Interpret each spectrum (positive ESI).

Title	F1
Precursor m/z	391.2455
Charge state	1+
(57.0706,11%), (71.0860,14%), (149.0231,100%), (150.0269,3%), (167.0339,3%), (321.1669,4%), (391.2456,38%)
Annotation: By mass alone: 71.0860 C5H11+. Elutes at 5.0 min.

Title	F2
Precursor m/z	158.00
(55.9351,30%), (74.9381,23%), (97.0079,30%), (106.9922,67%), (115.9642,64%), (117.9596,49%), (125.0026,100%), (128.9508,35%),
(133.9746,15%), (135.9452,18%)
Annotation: Reads as inorganic or metal-containing ion. A better scan would help confirm this. Estimated probability 0.78. Elutes at 5.1 min.

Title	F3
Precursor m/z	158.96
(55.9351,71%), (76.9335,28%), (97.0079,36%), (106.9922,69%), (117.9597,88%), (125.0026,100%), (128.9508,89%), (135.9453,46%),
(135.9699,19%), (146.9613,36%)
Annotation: Probably not a sample metabolite as such: calcium adduct ion, CaC4H2NO2Na+. Estimated probability 0.69. Elutes at 4.9 min.

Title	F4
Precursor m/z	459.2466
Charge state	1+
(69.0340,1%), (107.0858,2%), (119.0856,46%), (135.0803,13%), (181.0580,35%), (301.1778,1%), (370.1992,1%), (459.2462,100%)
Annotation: By mass alone: 135.0803 C9H11O+, 119.0856 C9H11+. Elutes at 4.9 min.

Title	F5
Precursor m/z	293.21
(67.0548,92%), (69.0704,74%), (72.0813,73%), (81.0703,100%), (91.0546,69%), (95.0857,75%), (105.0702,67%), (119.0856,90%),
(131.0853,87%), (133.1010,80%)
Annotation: By mass alone: 131.0853 C10H11+, 119.0856 C9H11+, 105.0702 C8H9+, 95.0857 C7H11+, 91.0546 C7H7+, 81.0703 C6H9+, 72.0813 C4H10N+, 69.0704 C5H9+, 67.0548 C5H7+. Commonly read as 91.0546 (benzyl or tropylium), though other structures fit. Elutes at 5.1 min.

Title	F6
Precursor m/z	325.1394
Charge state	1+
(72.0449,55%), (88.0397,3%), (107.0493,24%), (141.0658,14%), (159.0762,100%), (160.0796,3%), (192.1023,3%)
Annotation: By mass alone: 159.0762 C6H11N2O3+, 141.0658 C6H9N2O2+, 107.0493 C7H7O+, 72.0449 C3H6NO+. Elutes at 4.9 min.

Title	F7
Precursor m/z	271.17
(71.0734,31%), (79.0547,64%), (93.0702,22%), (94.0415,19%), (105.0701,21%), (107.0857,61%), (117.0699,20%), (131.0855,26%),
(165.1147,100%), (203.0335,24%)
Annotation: By mass alone: 131.0855 C10H11+, 117.0699 C9H9+, 107.0857 C8H11+, 105.0701 C8H9+, 93.0702 C7H9+, 79.0547 C6H7+. Elutes at 4.8 min.

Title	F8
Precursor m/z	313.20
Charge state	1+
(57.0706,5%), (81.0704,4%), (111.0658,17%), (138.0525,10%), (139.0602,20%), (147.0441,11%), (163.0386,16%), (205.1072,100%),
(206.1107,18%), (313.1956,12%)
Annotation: Not annotated. Elutes at 4.9 min.

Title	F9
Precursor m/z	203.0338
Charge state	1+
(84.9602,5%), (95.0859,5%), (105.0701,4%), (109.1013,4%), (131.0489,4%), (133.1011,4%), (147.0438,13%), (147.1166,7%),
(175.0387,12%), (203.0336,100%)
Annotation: By mass alone: 131.0489 C9H7O+. Elutes at 4.8 min.

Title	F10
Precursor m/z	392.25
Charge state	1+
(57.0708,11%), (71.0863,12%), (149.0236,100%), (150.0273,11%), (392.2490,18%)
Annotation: Ion formula probably C23H35O5+. What was isolated is the M+1 isotope of that ion. Estimated probability 0.84. Elutes at 5.0 min.

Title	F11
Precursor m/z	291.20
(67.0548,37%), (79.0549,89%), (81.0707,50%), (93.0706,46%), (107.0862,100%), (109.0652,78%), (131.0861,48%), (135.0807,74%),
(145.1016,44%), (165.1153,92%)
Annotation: By mass alone: 67.0548 C5H7+. Elutes at 5.0 min.

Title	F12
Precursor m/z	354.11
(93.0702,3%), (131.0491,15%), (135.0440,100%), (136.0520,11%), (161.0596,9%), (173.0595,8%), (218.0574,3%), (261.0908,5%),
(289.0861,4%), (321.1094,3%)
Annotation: Unassigned. Elutes at 4.8 min.

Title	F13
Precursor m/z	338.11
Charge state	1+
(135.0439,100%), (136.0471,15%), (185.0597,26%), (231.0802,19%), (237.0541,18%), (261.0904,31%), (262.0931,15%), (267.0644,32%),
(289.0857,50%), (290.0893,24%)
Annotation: [M+H-H2O]+ of C20H18O6, probably Sesamin, c1cc2c(cc1C1OCC3C(c4ccc5c(c4)OCO5)OCC13)OCO2. What was isolated is the M+1 isotope of that ion. Estimated probability 0.76. Elutes at 4.8 min.

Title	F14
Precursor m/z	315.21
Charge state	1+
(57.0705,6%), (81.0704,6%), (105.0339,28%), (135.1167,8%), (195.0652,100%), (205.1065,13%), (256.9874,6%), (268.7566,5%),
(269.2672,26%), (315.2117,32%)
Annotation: By mass alone: 81.0704 C6H9+. Elutes at 5.1 min.

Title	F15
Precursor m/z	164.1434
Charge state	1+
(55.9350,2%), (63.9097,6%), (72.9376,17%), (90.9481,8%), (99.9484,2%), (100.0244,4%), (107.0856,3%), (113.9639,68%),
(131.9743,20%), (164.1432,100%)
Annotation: Reads as inorganic or metal-containing ion. Estimated probability 0.80. Elutes at 4.8 min.

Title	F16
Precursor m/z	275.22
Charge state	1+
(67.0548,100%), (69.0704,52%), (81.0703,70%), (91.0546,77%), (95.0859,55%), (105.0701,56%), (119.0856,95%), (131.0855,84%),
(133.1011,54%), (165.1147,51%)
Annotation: Ion formula probably C18H28NO+. What was isolated is the M+1 isotope of that ion. Estimated probability 0.78. Elutes at 5.1 min.

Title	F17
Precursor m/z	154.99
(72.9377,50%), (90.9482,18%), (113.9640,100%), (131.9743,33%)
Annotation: Reads as inorganic or metal-containing ion. Estimated probability 0.80. Elutes at 4.9 min.

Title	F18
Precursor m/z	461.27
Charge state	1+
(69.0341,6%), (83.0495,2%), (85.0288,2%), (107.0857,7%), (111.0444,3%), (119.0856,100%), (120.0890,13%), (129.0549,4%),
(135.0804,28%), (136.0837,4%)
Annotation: By mass alone: 135.0804 C9H11O+, 119.0856 C9H11+, 107.0857 C8H11+, 69.0341 C4H5O+. Elutes at 4.9 min.

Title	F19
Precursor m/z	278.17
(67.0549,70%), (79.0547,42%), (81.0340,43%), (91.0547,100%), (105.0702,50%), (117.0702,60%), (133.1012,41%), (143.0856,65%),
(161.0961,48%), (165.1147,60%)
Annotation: By mass alone: 143.0856 C11H11+, 117.0702 C9H9+, 105.0702 C8H9+, 91.0547 C7H7+, 79.0547 C6H7+. Commonly read as 91.0547 (benzyl or tropylium), though other structures fit. Elutes at 4.9 min.

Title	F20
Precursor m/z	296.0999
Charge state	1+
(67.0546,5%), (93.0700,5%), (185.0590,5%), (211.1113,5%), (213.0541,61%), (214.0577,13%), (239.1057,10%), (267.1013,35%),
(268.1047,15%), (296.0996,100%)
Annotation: Ion formula C18H15O4+; adduct and structure open. What was isolated is the M+1 isotope of that ion. Estimated probability 0.95. Elutes at 5.1 min.

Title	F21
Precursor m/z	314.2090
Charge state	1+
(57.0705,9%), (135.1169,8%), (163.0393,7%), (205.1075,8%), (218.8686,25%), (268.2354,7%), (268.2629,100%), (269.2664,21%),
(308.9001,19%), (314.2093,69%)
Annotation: Unknown. Elutes at 5.1 min.

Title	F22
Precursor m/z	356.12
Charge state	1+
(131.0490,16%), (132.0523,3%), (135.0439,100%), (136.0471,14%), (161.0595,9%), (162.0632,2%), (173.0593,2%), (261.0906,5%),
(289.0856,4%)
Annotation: No confident match or formula. Elutes at 4.8 min.

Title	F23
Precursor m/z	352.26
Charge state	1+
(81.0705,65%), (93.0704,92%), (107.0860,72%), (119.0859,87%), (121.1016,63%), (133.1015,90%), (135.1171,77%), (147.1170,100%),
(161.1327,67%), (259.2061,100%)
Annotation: By mass alone: 161.1327 C12H17+, 147.1170 C11H15+, 119.0859 C9H11+, 107.0860 C8H11+, 93.0704 C7H9+. Elutes at 5.0 min.

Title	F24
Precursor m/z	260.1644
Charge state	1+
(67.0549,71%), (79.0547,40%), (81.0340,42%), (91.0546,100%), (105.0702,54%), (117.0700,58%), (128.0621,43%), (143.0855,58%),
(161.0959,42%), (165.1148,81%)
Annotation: By mass alone: 161.0959 C11H13O+, 143.0855 C11H11+, 117.0700 C9H9+, 105.0702 C8H9+, 91.0546 C7H7+, 81.0340 C5H5O+, 79.0547 C6H7+. Commonly read as 91.0546 (benzyl or tropylium), though other structures fit. Elutes at 4.9 min.

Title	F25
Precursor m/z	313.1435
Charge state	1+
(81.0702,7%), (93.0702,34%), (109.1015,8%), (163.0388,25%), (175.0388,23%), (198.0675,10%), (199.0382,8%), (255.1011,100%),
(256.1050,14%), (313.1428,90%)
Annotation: By mass alone: 109.1015 C8H13+, 93.0702 C7H9+, 81.0702 C6H9+. Elutes at 4.8 min.

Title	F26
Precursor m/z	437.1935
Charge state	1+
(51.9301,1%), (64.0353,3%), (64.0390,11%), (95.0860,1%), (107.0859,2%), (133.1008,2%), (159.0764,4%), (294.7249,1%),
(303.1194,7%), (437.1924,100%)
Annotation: By mass alone: 159.0764 C6H11N2O3+, 107.0859 C8H11+, 95.0860 C7H11+. Elutes at 5.0 min.

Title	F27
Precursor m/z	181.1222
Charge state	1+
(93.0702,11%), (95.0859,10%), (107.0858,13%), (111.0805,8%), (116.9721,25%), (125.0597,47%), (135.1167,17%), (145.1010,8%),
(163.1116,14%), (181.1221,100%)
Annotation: By mass alone: 163.1116 C11H15O+, 125.0597 C7H9O2+, 111.0805 C7H11O+, 107.0858 C8H11+, 95.0859 C7H11+, 93.0702 C7H9+. Elutes at 5.1 min.

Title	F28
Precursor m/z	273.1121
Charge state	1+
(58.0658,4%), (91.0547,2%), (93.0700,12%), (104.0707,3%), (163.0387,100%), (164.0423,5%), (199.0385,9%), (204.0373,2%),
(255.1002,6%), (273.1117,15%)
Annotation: By mass alone: 93.0700 C7H9+. Elutes at 4.8 min.

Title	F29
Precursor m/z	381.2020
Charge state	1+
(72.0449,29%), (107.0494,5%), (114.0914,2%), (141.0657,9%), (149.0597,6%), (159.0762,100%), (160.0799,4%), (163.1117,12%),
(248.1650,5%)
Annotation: By mass alone: 163.1117 C11H15O+, 159.0762 C6H11N2O3+, 141.0657 C6H9N2O2+, 107.0494 C7H7O+, 72.0449 C3H6NO+. Elutes at 4.9 min.

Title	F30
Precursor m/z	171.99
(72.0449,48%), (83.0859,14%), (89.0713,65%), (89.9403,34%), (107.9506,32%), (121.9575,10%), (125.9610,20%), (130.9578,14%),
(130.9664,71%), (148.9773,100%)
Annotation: Reads as inorganic or metal-containing ion. Estimated probability 0.80. Elutes at 5.0 min.

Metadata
Source: Euphorbiaceae
Instrument: Q-Exactive Plus
Preparation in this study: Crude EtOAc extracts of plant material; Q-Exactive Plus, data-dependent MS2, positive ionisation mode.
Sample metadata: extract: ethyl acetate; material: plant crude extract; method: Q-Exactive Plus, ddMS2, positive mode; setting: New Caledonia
Project: New Caledonian Euphorbiaceae part1
